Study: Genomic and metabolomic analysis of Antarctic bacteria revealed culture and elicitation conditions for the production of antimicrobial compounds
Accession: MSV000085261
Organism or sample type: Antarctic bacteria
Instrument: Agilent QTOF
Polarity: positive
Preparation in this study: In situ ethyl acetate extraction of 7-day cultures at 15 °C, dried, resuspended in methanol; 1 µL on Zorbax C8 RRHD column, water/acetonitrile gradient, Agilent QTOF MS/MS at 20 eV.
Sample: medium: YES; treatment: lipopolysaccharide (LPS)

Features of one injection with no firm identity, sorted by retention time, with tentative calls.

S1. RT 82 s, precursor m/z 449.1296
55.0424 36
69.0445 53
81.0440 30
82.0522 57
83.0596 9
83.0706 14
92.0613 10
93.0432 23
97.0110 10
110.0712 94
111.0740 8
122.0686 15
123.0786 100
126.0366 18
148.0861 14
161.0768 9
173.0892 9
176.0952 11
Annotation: Low-mass fragments fit 69.0445 C3H5N2+.

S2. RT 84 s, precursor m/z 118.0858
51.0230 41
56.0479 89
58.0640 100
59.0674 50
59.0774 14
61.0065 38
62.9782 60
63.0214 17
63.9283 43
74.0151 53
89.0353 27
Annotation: Ion formula C5H12NO2+; adduct and structure open.

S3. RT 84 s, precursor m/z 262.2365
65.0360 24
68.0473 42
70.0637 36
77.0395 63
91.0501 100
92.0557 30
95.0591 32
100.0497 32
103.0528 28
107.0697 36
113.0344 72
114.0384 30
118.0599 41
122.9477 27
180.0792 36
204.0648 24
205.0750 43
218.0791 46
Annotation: Tentative composition C14H32NO3+. This scan alone may not settle the call. Some main peaks are unassigned, so the spectrum may be mixed.
